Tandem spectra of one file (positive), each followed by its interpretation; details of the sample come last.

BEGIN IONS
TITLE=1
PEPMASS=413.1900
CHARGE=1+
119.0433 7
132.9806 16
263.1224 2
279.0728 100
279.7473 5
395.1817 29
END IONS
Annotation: Best ion formula, uncertain: C22H30NaO6+. Much of the strong signal is not assigned to this ion. Retention 757 s.

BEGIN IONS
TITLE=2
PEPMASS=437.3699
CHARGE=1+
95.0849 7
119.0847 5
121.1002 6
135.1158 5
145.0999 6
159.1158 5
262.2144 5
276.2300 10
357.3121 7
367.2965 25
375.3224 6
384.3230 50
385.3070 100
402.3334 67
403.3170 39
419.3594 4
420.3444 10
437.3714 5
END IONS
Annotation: Best ion formula, uncertain: C26H49N2O3+. A better scan would help confirm this. Retention 788 s.

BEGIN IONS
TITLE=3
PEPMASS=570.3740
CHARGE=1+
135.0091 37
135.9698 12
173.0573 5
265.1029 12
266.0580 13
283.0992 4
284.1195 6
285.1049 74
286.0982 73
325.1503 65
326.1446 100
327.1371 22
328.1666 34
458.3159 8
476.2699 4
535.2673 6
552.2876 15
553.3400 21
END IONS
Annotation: Best ion formula, uncertain: C34H52NO6+. This ion alone may not settle the call. Retention 763 s.

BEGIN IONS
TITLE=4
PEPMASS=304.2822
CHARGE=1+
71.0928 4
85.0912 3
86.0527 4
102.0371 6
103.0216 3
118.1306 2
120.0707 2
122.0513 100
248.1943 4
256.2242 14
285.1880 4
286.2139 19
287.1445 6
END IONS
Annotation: Best ion formula, uncertain: C17H38NO3+. A better scan would help confirm this. Much of the strong signal is not assigned to this ion. Retention 773 s.

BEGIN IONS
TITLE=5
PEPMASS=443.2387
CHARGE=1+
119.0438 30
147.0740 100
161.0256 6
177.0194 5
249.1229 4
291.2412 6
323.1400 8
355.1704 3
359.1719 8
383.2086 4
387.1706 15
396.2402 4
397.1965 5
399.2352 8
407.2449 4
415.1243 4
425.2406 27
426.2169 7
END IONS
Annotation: Best ion formula, uncertain: C26H35O6+. A better scan would help confirm this. Much of the strong signal is not assigned to this ion. Retention 739 s.

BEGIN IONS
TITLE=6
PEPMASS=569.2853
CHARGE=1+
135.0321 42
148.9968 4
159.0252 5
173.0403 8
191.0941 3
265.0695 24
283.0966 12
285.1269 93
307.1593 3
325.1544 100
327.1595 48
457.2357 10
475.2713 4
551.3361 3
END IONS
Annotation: Best ion formula, uncertain: C36H41O6+. A better scan would help confirm this. Retention 771 s.

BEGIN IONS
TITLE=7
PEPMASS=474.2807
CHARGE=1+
99.0802 7 C6H11O+
103.8488 5
119.0842 13 C9H11+
123.1483 7
135.0793 25 C9H11O+
161.0953 16 C11H13O+
173.0103 5
176.9250 5
182.7821 5
191.1048 28 C12H15O2+
195.0888 5
209.1155 100 C12H17O3+
232.1374 6
304.2834 6
319.7489 6
343.3207 6
372.7442 5
425.2588 6
END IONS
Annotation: Likely formula C27H36O6 ([M+NH4]+, ion C27H40NO6+). Likely class: Benzene and substituted derivatives. Retention 796 s.

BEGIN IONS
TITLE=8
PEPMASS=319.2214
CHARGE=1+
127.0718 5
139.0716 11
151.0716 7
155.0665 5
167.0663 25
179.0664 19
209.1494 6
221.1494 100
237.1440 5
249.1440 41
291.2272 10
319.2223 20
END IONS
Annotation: Neutral losses: CO to 291.2272. Ranked ion formulas (unconfirmed): C18H32NaO3+ (score 0.22, explains 96%). Retention 809 s.

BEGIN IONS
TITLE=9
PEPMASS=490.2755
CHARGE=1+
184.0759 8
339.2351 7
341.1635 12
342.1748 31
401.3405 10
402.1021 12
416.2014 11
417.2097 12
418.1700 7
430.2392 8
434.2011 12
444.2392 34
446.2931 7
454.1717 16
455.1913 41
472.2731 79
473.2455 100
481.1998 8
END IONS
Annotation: Best ion formula, uncertain: C27H40NO7+. Retention 742 s.

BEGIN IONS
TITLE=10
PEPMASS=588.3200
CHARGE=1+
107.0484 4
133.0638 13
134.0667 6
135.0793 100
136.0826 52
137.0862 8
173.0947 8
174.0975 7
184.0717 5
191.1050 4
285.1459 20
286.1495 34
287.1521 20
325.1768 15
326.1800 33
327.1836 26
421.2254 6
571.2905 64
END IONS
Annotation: By mass alone: 135.0793 C9H11O+. Retention 768 s.

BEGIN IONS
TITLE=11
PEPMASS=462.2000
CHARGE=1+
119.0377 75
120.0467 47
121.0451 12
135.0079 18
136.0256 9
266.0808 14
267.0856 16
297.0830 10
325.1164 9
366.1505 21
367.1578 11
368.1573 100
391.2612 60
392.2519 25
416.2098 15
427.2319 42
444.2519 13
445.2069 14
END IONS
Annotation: Best ion formula, uncertain: C26H28N3O5+. A better scan would help confirm this. Retention 776 s.

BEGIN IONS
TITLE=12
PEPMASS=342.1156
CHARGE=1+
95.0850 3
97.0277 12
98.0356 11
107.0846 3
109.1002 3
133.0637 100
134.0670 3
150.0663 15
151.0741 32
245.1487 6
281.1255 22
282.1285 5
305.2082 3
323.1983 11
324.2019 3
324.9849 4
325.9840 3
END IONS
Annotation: By mass alone: 97.0277 C5H5O2+. Ranked ion formulas (unconfirmed): C15H20NO8+ (score 0.34, explains 60%); C16H24NO3S2+ (score 0.11, explains 66%). Retention 766 s.

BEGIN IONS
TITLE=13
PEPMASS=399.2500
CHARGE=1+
98.9837 8 H4O4P+
101.0954 19 C6H13O+
119.0844 3
124.9986 5 C2H6O4P+
135.0792 2
136.0845 2
143.0093 21 C2H8O5P+
199.0716 100 C6H16O5P+
243.0975 3
299.1600 19 C12H28O6P+
END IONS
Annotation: Likely Tri(butoxyethyl)phosphate, CCCCOCCOP(=O)(OCCOCCCC)OCCOCCCC (C18H39O7P, [M+H]+). Retention 843 s.
Candidates for C18H39O7P [M+H]+, with the chance of each: Tri(butoxyethyl)phosphate, CCCCOCCOP(=O)(OCCOCCCC)OCCOCCCC: 0.77; not listed: 0.23

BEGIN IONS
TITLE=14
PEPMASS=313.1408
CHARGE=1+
91.0536 100 C7H7+
114.0907 5
115.0748 3
131.1165 3
145.1003 3
147.1157 12 C11H15+
149.0220 61 C8H5O3+
171.1145 5 C13H15+
173.1310 10 C13H17+
185.1311 3
211.1462 12 C16H19+
225.1618 19 C17H21+ (C2O4 lost)
257.1306 4
267.2086 47
284.9732 3
295.1662 14
295.2046 11
313.1382 17 C19H21O4+ (precursor)
END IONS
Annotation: [M+H]+ of C19H20O4; probably Benzyl butyl phthalate, CCCCOC(=O)c1ccccc1C(=O)OCc1ccccc1 or a near isomer. Likely class: Benzene and substituted derivatives. Retention 807 s.
Candidates for C19H20O4 [M+H]+, with the chance of each: Benzyl butyl phthalate, CCCCOC(=O)c1ccccc1C(=O)OCc1ccccc1: 0.71; not listed: 0.29

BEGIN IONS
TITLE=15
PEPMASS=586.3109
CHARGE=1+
107.0485 3
133.0641 4
135.0795 100 C9H11O+
161.0950 2
173.0949 10 C12H13O+
191.1055 38 C12H15O2+
285.1466 32 C18H21O3+
325.1777 36 C21H25O3+
419.2186 13 C27H31O4+
475.2449 8 C30H35O5+
569.2861 35 C36H41O6+ (NH3 lost)
END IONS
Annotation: [M+NH4]+ of C36H40O6; a weak lead is CC(C)(c1ccc(O)cc1)c1ccc(OCC(O)COc2ccc(C(C)(C)c3ccc(OCC4CO4)cc3)cc2)cc1 or something close to it. Likely class: Benzene and substituted derivatives. Retention 759 s.
Candidates for C36H40O6 [M+NH4]+, with the chance of each: CC(C)(c1ccc(O)cc1)c1ccc(OCC(O)COc2ccc(C(C)(C)c3ccc(OCC4CO4)cc3)cc2)cc1: 0.22; CC1(C)c2ccc(cc2)OCC(O)COc2ccc(cc2)C(C)(C)c2ccc(cc2)OCC(O)COc2ccc1cc2: 0.22; not listed: 0.56

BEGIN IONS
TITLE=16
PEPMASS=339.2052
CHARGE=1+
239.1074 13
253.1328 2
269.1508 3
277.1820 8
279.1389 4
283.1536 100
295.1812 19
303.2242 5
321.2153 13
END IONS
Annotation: Ranked ion formulas (unconfirmed): C21H27N2O2+ (score 0.11, explains 30%). Retention 808 s.

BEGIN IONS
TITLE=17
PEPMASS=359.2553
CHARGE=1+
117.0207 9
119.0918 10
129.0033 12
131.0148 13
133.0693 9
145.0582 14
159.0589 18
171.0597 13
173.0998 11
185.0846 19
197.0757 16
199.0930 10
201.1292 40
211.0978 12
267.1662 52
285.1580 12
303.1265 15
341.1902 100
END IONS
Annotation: Ion formula C23H35O3+; adduct and structure open. A better scan would help confirm this. Much of the strong signal is not assigned to this ion. Retention 835 s.

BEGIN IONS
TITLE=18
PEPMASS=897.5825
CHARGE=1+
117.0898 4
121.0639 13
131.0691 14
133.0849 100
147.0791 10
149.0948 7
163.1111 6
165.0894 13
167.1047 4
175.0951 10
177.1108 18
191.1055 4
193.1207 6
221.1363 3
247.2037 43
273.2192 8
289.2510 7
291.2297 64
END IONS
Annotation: By mass alone: 163.1111 C11H15O+, 149.0948 C10H13O+, 133.0849 C6H13O3+, 131.0691 C6H11O3+, 121.0639 C8H9O+. Retention 817 s.

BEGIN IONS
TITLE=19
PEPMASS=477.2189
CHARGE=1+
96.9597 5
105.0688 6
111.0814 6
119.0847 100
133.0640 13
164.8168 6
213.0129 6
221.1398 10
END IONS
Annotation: By mass alone: 119.0847 C9H11+, 105.0688 C8H9+. Ranked ion formulas (unconfirmed): C24H33N2O8+ (score 0.47, explains 75%). Retention 749 s.

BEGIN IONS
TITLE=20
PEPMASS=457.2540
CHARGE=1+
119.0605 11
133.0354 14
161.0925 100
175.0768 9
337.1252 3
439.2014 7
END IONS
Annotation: Best ion formula, uncertain: C27H37O6+. A better scan would help confirm this. Much of the strong signal is not assigned to this ion. Retention 782 s.

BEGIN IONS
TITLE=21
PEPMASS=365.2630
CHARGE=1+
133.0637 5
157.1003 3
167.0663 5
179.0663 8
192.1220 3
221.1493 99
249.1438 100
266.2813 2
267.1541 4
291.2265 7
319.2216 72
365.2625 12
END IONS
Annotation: Neutral losses: C2H6O to 319.2216. Ranked ion formulas (unconfirmed): C20H38NaO4+ (score 0.10, explains 87%). Retention 778 s.

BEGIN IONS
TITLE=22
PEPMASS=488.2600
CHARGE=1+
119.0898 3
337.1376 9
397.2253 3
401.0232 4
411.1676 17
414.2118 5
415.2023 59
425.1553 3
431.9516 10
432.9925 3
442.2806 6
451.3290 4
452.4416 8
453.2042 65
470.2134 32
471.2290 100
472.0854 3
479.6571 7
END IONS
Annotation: Best ion formula, uncertain: C27H38NO7+. A better scan would help confirm this. Retention 743 s.

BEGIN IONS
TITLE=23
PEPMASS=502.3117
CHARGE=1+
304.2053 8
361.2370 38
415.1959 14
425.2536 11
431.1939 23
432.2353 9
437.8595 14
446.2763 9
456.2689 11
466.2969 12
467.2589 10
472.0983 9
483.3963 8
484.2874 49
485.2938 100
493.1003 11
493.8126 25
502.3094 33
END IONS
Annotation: Best ion formula, uncertain: C29H44NO6+. A better scan would help confirm this. Retention 789 s.

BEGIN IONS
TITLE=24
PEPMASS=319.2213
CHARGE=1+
151.0717 2
167.0666 4
179.0665 7 C8H12NaO3+
221.1496 100 C12H22NaO2+ (C6H10O lost)
249.1442 39 C13H22NaO3+ (C5H10 lost)
291.2274 5 C17H32NaO2+ (CO lost)
319.2220 28 C18H32NaO3+ (precursor)
END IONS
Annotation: Likely formula C18H32O3 ([M+Na]+, ion C18H32NaO3+). A better scan would help confirm this. Retention 746 s.

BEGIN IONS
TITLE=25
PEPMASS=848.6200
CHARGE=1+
97.0641 4
99.0797 8 C6H11O+
101.0955 4
105.0689 13 C8H9+
115.0744 33 C6H11O2+
117.0900 100 C6H13O2+
133.0849 10 C6H13O3+
147.0789 3
157.1211 10 C9H17O2+
159.1363 3
175.1314 32 C9H19O3+
184.0708 2
222.0115 6
225.1244 4
233.1729 9 C12H25O4+
465.4345 2
605.5177 2
649.5126 3
END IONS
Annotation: Likely CC(O)COC(C)COC(C)COC(C)COC(C)COC(C)COC(C)COC(C)COC(C)COC(C)COC(C)COC(C)COC(C)COC(C)CO (C42H86O15, [M+NH4]+). Likely class: Organooxygen compounds. Retention 763 s.
Candidates for C42H86O15 [M+NH4]+, with the chance of each: CC(O)COC(C)COC(C)COC(C)COC(C)COC(C)COC(C)COC(C)COC(C)COC(C)COC(C)COC(C)COC(C)COC(C)CO: 0.71; OCCCOCCCOCCCOCCCOCCCOCCCOCCCOCCCOCCCOCCCOCCCOCCCOCCCOCCCO: 0.05; not listed: 0.24

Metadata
Source: Homo sapiens
Instrument: LTQ Orbitrap Velos
Preparation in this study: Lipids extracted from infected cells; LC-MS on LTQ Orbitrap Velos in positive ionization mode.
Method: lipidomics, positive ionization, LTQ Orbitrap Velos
Material: cells
Dose: MOI 5
Treatment: icSARS-CoV infection
Time: 24 h post-infection
Strain: 2B4
Title: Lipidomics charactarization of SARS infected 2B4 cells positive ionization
Keywords: proteomics
